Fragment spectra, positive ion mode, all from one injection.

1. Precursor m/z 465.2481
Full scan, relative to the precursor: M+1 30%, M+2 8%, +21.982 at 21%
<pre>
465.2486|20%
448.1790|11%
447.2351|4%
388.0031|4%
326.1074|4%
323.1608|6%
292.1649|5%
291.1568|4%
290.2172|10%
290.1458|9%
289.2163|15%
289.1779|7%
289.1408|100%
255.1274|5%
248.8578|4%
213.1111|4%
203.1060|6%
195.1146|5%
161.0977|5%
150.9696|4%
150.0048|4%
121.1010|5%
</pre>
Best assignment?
Best ion formula, uncertain: C25H37O8+. A better scan would help confirm this. RT 396 s. Energy setting: 15.

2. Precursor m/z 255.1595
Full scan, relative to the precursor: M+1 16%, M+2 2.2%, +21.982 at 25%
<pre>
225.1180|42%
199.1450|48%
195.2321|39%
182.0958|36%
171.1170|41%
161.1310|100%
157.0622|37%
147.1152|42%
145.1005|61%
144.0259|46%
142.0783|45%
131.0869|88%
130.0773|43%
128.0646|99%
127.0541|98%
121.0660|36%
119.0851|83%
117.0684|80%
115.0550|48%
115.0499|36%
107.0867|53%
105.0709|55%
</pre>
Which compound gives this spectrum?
Best ion formula, uncertain: C14H23O4+. A better scan would help confirm this. RT 399 s. Energy setting: 15.

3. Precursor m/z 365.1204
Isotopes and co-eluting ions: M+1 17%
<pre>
339.0668|13%
288.1594|57%
203.0741|67%
203.0679|100% [C10H12NaO3+]
199.0215|26% [C6H8NaO6+]
188.0464|15%
180.1030|12%
175.0746|15%
171.1155|12%
169.0334|22% [C4H9O7+]
160.0741|13%
160.0571|21%
147.1194|21%
144.0578|17%
143.0502|25% [C10H7O+]
141.0692|15% [C11H9+]
137.0592|92% [C8H9O2+]
126.9714|15%
124.1130|14%
122.0363|31%
115.0550|35% [C9H7+]
112.0751|21%
</pre>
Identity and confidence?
Best ion formula, uncertain: C16H22NaO8+. RT 379 s. Energy setting: 15.

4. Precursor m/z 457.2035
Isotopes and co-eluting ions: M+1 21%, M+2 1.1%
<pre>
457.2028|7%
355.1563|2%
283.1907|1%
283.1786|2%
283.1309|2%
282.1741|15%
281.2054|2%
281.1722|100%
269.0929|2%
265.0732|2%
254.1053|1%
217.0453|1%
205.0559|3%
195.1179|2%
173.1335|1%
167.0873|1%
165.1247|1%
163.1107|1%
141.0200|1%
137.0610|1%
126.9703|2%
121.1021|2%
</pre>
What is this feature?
Reads as metal adduct ion. RT 375 s. Energy setting: 15.

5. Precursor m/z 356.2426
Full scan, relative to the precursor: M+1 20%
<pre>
356.2424|100% [C19H34NO5+ (precursor)]
344.0829|3%
329.0623|7%
283.0595|6%
275.1465|4%
183.0303|5% [C8H7O5+]
179.1426|5% [C12H19O+]
177.1278|3% [C12H17O+]
159.1184|3%
154.1325|3%
153.1284|7% [C10H17O+]
145.0495|5% [C6H9O4+]
144.1037|8%
144.0997|3%
136.1202|6%
135.1167|52% [C10H15+]
131.0851|5% [C10H11+]
111.0815|8% [C7H11O+]
109.1009|6% [C8H13+]
108.0883|5%
107.0855|29% [C8H11+]
105.0698|5% [C8H9+]
</pre>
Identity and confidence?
Best ion formula, uncertain: C19H34NO5+. A better scan would help confirm this. RT 387 s. Energy setting: 15.

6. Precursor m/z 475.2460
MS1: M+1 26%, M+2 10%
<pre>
381.2512|5%
355.3556|8%
325.0845|6%
317.3104|36%
303.8999|5%
303.1545|100% [C13H23N2O6+]
302.2341|6% [C16H32NO4+]
301.1671|6% [C15H25O6+]
301.1391|16% [C13H21N2O6+]
298.1436|16%
297.1376|18% [C12H25O6S+]
291.1576|6%
282.0364|5%
280.1330|6%
269.1535|9% [C10H25N2O4S+]
262.1172|7%
244.1102|5%
243.1052|5% [C12H19O3S+]
224.9124|7%
207.0685|5% [C8H15O4S+]
167.0393|11%
145.1007|5% [C11H13+]
</pre>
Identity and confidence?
Likely formula C22H38N2O7S ([M+H]+, ion C22H39N2O7S+). A better scan would help confirm this. RT 370 s. Energy setting: 15.
Possible structures for C22H38N2O7S [M+H]+ (probability): CCCCCC=CC(CC(=O)OC(CC(=O)[O-])C[N+](C)(C)C)SCC(NC(C)=O)C(=O)O (in silico) (12%) | none of these (88%)

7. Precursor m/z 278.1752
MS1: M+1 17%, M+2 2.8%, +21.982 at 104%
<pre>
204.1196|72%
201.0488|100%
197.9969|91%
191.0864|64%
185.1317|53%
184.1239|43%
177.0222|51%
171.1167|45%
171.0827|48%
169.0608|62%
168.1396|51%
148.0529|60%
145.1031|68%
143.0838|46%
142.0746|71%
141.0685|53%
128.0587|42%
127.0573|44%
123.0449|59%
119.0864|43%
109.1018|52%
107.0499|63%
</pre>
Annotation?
Best ion formula, uncertain: C16H24NO3+. Some main peaks are unassigned, so the spectrum may be mixed. RT 395 s. Energy setting: 15.

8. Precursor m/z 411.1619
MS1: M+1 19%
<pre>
374.1350|3%
319.2477|3%
265.1595|3%
239.1613|4%
237.1443|9% [C12H22NaO3+]
236.1324|17%
236.1255|3%
235.1294|100% [C12H20NaO3+]
217.1227|5% [C14H17O2+]
205.0514|4%
199.0215|5% [C6H8NaO6+]
195.1185|2%
178.1208|3%
171.1172|6% [C13H15+]
169.1020|6% [C13H13+]
168.1395|3%
168.1344|3%
157.1020|4%
145.1004|3%
109.0766|3%
107.0862|4%
105.0703|2%
</pre>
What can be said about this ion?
Best ion formula, uncertain: C18H28NaO9+. RT 375 s. Energy setting: 15.

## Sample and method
Acquired on: Waters SYNAPT G2-S
